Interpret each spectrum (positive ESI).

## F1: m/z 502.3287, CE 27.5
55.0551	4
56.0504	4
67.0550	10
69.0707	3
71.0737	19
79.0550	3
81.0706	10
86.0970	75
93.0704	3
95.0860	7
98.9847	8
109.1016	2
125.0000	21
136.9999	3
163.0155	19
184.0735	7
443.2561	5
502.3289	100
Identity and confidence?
Ion C26H49NO6P+, likely [M+H]+ of C26H48NO6P; structure open. Class: Glycerophospholipids.
Peaks:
  55.0551 C4H7+
  56.0504 C3H6N+
  67.0550 C5H7+
  69.0707 C5H9+
  81.0706 C6H9+
  86.0970 C5H12N+
  93.0704 C7H9+
  95.0860 C7H11+
  98.9847 H4O4P+
  125.0000 C2H6O4P+
  163.0155 C5H8O4P+
  184.0735 C5H15NO4P+
  443.2561 C23H40O6P+ (C3H9N lost)
  502.3289 precursor

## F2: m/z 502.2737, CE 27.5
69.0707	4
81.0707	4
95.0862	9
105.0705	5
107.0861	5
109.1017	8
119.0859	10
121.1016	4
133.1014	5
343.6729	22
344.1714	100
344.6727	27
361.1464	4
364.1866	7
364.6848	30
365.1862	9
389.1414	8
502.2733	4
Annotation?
Fragments with one fitting formula: 119.0859 C9H11+, 109.1017 C8H13+, 95.0862 C7H11+.

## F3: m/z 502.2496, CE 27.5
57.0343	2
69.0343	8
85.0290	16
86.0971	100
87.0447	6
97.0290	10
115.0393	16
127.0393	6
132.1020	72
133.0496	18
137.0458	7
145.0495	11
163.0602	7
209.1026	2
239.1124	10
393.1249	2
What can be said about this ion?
Tentative formulas, best first: C20H40NO13+, score 0.82. If C20H40NO13+: peaks explained: 239.1124 C9H19O7+, 163.0602 C6H11O5+, 145.0495 C6H9O4+, 133.0496 C5H9O4+, 127.0393 C6H7O3+, 115.0393 C5H7O3+, 97.0290 C5H5O2+, 87.0447 C4H7O2+, 85.0290 C4H5O2+, 69.0343 C4H5O+.

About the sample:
Species named by the depositors: Solidago canadensis
Mass spectrometer: Q Exactive
Data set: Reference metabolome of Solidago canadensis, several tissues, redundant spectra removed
